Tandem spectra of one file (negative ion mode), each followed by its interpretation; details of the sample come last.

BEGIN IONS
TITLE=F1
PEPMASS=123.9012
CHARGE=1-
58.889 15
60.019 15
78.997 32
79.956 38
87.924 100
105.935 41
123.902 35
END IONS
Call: Reads as inorganic or metal-containing ion. This scan alone may not settle the call. Estimated probability 0.78. RT 119 s. Collision energy 30.

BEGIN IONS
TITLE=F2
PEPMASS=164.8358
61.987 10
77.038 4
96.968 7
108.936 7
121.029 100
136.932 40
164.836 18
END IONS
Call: Reads as inorganic or metal-containing ion. This scan alone may not settle the call. Estimated probability 0.69. The spectrum may be mixed. RT 139 s. Collision energy 30.

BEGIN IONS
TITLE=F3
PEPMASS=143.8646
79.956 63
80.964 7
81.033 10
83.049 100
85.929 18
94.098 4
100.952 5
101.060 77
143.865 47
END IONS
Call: Reads as inorganic or metal-containing ion. Estimated probability 0.80. The spectrum may be mixed. RT 124 s. Collision energy 30.

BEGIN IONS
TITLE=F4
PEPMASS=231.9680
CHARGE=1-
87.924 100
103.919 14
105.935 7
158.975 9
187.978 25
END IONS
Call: Reads as inorganic or metal-containing ion. Estimated probability 0.80. RT 79 s. Collision energy 30.

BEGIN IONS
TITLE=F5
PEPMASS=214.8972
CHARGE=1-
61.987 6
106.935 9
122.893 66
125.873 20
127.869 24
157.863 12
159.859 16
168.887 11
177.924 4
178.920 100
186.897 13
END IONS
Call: Reads as inorganic or metal-containing ion. Estimated probability 0.65. RT 79 s. Collision energy 30.

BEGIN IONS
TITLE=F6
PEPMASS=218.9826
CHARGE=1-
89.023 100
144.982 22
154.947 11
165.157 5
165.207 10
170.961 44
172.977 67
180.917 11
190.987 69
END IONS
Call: Reads as inorganic or metal-containing ion. Estimated probability 0.80. RT 82 s. Collision energy 30.

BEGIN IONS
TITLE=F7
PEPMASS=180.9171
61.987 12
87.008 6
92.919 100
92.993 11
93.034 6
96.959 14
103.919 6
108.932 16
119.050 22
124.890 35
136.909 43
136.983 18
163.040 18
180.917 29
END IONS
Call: Reads as inorganic or metal-containing ion. Estimated probability 0.80. RT 80 s. Collision energy 30.

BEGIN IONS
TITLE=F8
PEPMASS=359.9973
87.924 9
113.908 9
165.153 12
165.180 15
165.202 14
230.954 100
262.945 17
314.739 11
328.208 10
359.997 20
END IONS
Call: Reads as inorganic or metal-containing ion. Estimated probability 0.65. RT 80 s. Collision energy 30.

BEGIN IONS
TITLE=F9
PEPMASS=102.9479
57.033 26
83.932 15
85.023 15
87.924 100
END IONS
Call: Reads as inorganic or metal-containing ion. Estimated probability 0.65. RT 114 s. Collision energy 30.

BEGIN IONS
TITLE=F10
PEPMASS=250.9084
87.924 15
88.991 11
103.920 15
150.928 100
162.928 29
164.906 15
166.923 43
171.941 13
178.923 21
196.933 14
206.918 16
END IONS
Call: Reads as inorganic or metal-containing ion. Estimated probability 0.80. RT 116 s. Collision energy 30.

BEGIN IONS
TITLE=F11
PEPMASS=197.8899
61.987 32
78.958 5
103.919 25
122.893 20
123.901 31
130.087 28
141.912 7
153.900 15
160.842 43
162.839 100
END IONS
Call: Reads as inorganic or metal-containing ion. Estimated probability 0.80. The spectrum may be mixed. RT 82 s. Collision energy 30.

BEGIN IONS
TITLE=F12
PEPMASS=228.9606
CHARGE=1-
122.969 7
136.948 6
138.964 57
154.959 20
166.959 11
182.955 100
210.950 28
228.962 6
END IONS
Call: Reads as inorganic or metal-containing ion. Estimated probability 0.80. RT 147 s. Collision energy 30.

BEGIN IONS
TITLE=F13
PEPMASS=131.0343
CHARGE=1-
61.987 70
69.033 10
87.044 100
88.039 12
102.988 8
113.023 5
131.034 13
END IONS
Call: Precursor loses CO2 to 87.044. RT 105 s. Collision energy 30.

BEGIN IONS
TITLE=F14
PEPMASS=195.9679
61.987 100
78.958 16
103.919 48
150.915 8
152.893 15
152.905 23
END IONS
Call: Reads as inorganic or metal-containing ion. Estimated probability 0.80. The spectrum may be mixed. RT 145 s. Collision energy 30.

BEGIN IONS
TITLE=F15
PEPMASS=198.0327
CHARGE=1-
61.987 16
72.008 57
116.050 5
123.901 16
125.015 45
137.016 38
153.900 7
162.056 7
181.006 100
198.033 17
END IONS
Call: The ion is C9H9ClNO2-. Likely class: Carboxylic acids and derivatives. Estimated probability 1.00. RT 121 s. Collision energy 30.
Peaks: m/z 72.008 C2H2NO2-; m/z 116.050 C8H6N-; m/z 125.015 C7H6Cl-; m/z 137.016 C8H6Cl-; m/z 198.033 C9H9ClNO2- precursor

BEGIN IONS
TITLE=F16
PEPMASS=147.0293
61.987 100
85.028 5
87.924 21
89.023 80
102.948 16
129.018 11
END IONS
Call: The ion is C5H7O5-. Some main peaks are unassigned, so the spectrum may be mixed. The spectrum may be mixed. RT 79 s. Collision energy 30.

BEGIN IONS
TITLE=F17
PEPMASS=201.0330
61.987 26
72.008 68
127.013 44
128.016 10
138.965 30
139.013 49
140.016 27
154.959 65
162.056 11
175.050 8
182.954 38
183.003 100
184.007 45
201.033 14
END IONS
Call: Unassigned. RT 122 s. Collision energy 30.

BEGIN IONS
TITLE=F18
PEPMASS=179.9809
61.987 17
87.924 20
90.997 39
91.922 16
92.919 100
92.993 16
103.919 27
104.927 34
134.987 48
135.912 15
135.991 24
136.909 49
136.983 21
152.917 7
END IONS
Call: Reads as inorganic or metal-containing ion. Estimated probability 0.80. The spectrum may be mixed. RT 116 s. Collision energy 30.

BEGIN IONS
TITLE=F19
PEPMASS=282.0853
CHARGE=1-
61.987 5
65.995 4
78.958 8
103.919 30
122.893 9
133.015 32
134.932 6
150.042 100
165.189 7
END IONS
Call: [M-H]- of C10H13N5O5; probably Guanosine, Nc1nc2c(ncn2C2OC(CO)C(O)C2O)c(=O)[nH]1 or a near isomer. Estimated probability 0.75. RT 90 s. Collision energy 30.
Structure candidates for C10H13N5O5 [M-H]-, most likely first: Guanosine, Nc1nc2c(ncn2C2OC(CO)C(O)C2O)c(=O)[nH]1, p=0.31; Nc1nc2c(ncn2C2(O)COC(CO)C2O)c(=O)[nH]1, p=0.05; something else, p=0.64
Peaks: m/z 150.042 C5H4N5O-

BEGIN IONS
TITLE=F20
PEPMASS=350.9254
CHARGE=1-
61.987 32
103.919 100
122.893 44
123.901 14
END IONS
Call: Reads as inorganic or metal-containing ion. Estimated probability 0.80. RT 120 s. Collision energy 30.

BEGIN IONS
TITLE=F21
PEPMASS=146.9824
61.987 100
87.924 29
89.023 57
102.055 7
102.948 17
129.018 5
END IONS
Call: Not annotated. The spectrum may be mixed. RT 80 s. Collision energy 30.

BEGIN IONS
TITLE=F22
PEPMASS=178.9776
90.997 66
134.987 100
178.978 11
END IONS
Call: Reads as inorganic or metal-containing ion. This scan alone may not settle the call. Estimated probability 0.78. RT 104 s. Collision energy 30.

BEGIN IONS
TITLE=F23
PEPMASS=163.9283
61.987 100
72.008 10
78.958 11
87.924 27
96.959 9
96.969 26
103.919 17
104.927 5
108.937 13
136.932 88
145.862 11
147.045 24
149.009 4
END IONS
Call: Reads as inorganic or metal-containing ion. Estimated probability 0.80. The spectrum may be mixed. RT 115 s. Collision energy 30.

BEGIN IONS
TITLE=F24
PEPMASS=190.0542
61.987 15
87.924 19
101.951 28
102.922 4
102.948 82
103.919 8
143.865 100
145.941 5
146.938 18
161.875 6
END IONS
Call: The ion is C7H12NO3S-. Some main peaks are unassigned, so the spectrum may be mixed. The spectrum may be mixed. RT 133 s. Collision energy 30.

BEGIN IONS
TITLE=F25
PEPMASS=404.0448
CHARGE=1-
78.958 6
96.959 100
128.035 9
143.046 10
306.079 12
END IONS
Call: Not annotated. The spectrum may be mixed. RT 79 s. Collision energy 30.

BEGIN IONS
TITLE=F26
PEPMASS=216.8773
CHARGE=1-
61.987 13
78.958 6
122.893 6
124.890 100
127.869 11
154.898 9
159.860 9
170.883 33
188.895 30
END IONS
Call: Reads as inorganic or metal-containing ion. Estimated probability 0.80. RT 99 s. Collision energy 30.

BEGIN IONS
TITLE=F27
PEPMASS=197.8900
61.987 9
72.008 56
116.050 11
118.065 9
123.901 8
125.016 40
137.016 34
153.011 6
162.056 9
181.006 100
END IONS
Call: Reads as inorganic or metal-containing ion. This scan alone may not settle the call. Estimated probability 0.78. The spectrum may be mixed. RT 120 s. Collision energy 30.

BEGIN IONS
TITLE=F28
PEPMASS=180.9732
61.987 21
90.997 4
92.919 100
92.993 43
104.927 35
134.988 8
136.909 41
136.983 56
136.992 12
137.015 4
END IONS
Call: Reads as inorganic or metal-containing ion. Estimated probability 0.80. The spectrum may be mixed. RT 119 s. Collision energy 30.

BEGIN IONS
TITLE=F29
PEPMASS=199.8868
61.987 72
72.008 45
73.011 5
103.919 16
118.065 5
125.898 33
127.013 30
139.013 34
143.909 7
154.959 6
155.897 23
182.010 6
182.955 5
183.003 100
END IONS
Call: Reads as inorganic or metal-containing ion. This scan alone may not settle the call. Estimated probability 0.78. The spectrum may be mixed. RT 123 s. Collision energy 30.

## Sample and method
Source: Homo sapiens
Instrument: Thermo Q Exactive Orbitrap
Sample metadata: strain: 5637 bladder cancer cell line; time: 24 h; method: negative mode, reversed phase; treatment: normoxia (control); material: cultured cells; chromatography: Reversed phase; Acquity UPLC HSS T3 (150 x 2.1mm,1.8um)
Project: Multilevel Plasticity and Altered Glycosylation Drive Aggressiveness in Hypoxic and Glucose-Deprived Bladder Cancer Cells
